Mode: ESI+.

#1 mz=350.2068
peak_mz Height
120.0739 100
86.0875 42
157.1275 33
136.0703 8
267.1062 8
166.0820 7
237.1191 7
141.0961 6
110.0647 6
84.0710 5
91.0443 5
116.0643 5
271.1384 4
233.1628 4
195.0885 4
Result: Ion formula probably C18H28N3O4+. This scan alone may not settle the call. Some main peaks are unassigned, so the spectrum may be mixed. tR 4.0 min.

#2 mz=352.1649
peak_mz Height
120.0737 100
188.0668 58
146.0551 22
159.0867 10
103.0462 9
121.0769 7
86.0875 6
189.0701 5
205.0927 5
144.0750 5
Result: Ion formula probably C20H22N3O3+. This scan alone may not settle the call. Some main peaks are unassigned, so the spectrum may be mixed. tR 4.1 min.

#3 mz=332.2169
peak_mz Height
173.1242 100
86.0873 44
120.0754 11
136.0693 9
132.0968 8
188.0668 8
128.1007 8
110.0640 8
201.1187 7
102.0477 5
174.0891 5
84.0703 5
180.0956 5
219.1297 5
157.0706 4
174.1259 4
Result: Ion formula probably C15H30N3O5+. This scan alone may not settle the call. Some main peaks are unassigned, so the spectrum may be mixed. tR 3.8 min.

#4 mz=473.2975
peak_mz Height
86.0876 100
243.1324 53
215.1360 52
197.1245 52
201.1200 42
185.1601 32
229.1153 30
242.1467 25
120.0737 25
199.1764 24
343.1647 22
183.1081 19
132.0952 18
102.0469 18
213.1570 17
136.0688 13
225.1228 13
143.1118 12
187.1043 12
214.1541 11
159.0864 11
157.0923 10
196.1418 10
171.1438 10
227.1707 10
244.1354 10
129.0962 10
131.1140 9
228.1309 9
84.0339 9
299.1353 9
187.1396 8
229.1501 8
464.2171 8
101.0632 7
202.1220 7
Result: Ion formula probably C22H41N4O7+. This scan alone may not settle the call. Some main peaks are unassigned, so the spectrum may be mixed. tR 4.0 min.

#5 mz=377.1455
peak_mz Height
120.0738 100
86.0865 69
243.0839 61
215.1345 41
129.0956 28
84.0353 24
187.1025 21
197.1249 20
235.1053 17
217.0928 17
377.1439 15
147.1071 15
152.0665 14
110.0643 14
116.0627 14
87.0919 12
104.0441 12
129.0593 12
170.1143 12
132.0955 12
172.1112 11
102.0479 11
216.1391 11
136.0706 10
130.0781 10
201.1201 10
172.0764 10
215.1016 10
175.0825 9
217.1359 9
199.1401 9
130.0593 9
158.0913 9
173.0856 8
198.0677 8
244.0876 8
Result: Ion formula probably C17H21N4O6+. tR 3.7 min.

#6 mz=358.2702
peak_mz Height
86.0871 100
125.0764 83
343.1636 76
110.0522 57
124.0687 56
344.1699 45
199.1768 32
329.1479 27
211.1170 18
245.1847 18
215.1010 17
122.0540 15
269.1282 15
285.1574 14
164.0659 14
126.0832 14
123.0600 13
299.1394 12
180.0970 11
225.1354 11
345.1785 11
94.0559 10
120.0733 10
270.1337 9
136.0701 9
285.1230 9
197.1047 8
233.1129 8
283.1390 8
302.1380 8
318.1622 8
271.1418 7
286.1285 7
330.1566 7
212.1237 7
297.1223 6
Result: Composition C18H36N3O4+; not identified further. This scan alone may not settle the call. Some main peaks are unassigned, so the spectrum may be mixed. tR 4.1 min.

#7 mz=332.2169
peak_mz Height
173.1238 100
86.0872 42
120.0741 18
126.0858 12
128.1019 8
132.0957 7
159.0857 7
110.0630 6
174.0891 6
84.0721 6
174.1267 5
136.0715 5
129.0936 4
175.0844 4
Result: Ion formula probably C15H30N3O5+. This scan alone may not settle the call. Some main peaks are unassigned, so the spectrum may be mixed. tR 3.8 min.

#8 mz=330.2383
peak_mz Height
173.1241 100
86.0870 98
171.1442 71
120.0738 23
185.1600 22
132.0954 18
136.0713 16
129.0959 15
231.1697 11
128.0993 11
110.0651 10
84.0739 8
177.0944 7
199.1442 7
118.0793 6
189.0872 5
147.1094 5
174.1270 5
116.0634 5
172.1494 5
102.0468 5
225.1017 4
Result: Ion formula probably C16H32N3O4+. This scan alone may not settle the call. Some main peaks are unassigned, so the spectrum may be mixed. tR 3.7 min.

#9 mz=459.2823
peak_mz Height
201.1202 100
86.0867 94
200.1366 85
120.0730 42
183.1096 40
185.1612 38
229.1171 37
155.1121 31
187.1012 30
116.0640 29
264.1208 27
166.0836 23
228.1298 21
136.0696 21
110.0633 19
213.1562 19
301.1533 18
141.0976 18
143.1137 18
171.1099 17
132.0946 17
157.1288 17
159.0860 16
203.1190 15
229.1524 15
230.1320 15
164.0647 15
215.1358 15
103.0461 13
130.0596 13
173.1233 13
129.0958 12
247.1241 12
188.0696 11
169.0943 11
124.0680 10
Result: Ion formula probably C21H39N4O7+. This scan alone may not settle the call. Some main peaks are unassigned, so the spectrum may be mixed. tR 4.0 min.

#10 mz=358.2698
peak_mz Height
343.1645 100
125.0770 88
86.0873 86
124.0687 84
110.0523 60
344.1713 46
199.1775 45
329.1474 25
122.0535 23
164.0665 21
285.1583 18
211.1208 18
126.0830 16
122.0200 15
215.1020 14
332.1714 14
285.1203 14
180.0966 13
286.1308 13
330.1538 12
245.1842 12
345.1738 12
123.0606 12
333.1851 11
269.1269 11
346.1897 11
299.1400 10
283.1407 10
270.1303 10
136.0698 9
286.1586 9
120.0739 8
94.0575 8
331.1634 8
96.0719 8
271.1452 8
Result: Ion formula probably C18H36N3O4+. This scan alone may not settle the call. Some main peaks are unassigned, so the spectrum may be mixed. tR 4.1 min.

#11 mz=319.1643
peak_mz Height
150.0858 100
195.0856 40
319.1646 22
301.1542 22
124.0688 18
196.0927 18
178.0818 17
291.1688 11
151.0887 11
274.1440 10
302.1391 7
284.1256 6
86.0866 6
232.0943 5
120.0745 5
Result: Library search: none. Formula: undetermined. Neutral losses: H2O to 301.1542, CO to 291.1688. tR 4.1 min.

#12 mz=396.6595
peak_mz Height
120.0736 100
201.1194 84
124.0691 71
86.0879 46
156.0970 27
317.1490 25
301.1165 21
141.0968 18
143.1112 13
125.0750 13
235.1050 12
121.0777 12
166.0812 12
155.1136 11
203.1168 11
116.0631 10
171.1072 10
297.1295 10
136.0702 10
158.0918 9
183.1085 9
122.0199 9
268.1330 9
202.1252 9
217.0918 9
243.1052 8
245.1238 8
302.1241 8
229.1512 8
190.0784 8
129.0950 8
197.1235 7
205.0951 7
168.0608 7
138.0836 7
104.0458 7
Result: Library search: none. Formula: undetermined. Small ions: 158.0918 C6H12N3O2+. tR 4.0 min.

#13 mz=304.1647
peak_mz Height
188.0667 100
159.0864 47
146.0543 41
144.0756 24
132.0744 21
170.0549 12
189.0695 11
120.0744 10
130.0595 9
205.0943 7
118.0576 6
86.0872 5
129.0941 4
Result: Ion formula probably C16H22N3O3+. This scan alone may not settle the call. Some main peaks are unassigned, so the spectrum may be mixed. tR 3.6 min.

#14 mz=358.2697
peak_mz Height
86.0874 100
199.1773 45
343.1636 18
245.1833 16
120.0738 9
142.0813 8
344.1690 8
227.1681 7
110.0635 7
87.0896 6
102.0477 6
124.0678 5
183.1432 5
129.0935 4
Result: Ion formula probably C18H36N3O4+. This scan alone may not settle the call. Some main peaks are unassigned, so the spectrum may be mixed. tR 4.0 min.

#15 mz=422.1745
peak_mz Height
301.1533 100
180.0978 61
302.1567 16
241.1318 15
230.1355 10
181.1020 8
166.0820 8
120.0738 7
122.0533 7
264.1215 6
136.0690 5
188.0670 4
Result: Ion formula probably C20H28N3O5S+. tR 3.8 min.
Fragment ions: 166.0820: C4H12N3O4+; 180.0978: C5H14N3O4+; 188.0670: C6H10N3O4+; 241.1318: C12H19NO4+•; 301.1533: C17H21N2O3+

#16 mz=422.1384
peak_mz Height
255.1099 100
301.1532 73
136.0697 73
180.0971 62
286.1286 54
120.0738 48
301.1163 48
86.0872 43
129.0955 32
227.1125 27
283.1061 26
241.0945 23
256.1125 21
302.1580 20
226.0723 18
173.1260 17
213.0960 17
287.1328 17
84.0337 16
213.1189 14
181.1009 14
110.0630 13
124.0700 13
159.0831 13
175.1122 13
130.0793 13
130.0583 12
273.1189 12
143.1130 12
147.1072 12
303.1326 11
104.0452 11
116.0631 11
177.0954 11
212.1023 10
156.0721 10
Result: Ion formula probably C19H24N3O6S+. tR 3.6 min.
Fragment ions: 159.0831: C8H15OS+; 175.1122: C12H15O+; 177.0954: C8H17O2S+; 180.0971: C5H14N3O4+; 212.1023: C9H14N3O3+; 226.0723: C10H12NO5+; 241.0945: C11H15NO5+•; 255.1099: C12H17NO5+•; 273.1189: C16H19NOS+•; 283.1061: C13H17NO6+•; 286.1286: C13H20NO6+; 301.1532: C17H21N2O3+; 303.1326: C16H19N2O4+

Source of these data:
Organism: Kyphosus vaigiensis
MS platform: maXis
Preparation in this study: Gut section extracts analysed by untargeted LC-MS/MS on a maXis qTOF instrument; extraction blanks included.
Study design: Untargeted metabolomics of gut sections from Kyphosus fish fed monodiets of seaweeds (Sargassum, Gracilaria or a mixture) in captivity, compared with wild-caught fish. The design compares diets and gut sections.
Material: hindgut
Setting: farmed
Treatment: Gracilaria diet
Data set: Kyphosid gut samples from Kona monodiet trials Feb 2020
